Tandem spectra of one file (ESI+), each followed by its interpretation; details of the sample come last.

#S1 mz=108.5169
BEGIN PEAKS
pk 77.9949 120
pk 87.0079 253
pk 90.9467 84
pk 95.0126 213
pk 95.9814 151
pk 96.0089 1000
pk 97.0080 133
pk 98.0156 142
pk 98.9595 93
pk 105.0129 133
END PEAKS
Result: Formula: undetermined. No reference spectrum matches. Observed at 294 s.

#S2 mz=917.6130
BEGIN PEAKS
pk 163.1110 799 "C11H15O+"
pk 219.1758 517
pk 247.9317 554
pk 321.9276 315
pk 415.1769 755 "C23H27O7+"
pk 471.2375 554 "C27H35O7+"
pk 527.3006 1000 "C31H43O7+"
pk 637.3038 415 "C36H45O10+"
pk 693.3623 455 "C40H53O10+"
pk 789.9925 562
END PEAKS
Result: [M+H]+ of C56H84O10; best candidate, uncertain: CC(C)(C)c1cc(CCC(=O)OCC(CO)(COC(=O)CCc2cc(C(C)(C)C)c(O)c(C(C)(C)C)c2)COC(=O)CCc2cc(C(C)(C)C)c(O)c(C(C)(C)C)c2)cc(C(C)(C)C)c1O. Observed at 495 s.
Possible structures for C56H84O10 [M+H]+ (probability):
  CC(C)(C)c1cc(CCC(=O)OCC(CO)(COC(=O)CCc2cc(C(C)(C)C)c(O)c(C(C)(C)C)c2)COC(=O)CCc2cc(C(C)(C)C)c(O)c(C(C)(C)C)c2)cc(C(C)(C)C)c1O: 0.66
  not listed: 0.34

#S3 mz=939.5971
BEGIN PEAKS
pk 163.1120 50 "C11H15O+"
pk 203.1398 44 "C12H20NaO+"
pk 219.1729 241
pk 220.1766 50
pk 471.2381 42
pk 472.2475 36 "C27H36O7+•"
pk 527.3038 60
pk 528.3021 37
pk 750.4313 53
pk 939.5963 1000
END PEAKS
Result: [M+Na]+ of C56H84O10, probably CC(C)(C)c1cc(CCC(=O)OCC(CO)(COC(=O)CCc2cc(C(C)(C)C)c(O)c(C(C)(C)C)c2)COC(=O)CCc2cc(C(C)(C)C)c(O)c(C(C)(C)C)c2)cc(C(C)(C)C)c1O. Another ion of the same compound would help confirm this. Observed at 497 s.

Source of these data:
Sample metadata: blank or medium control
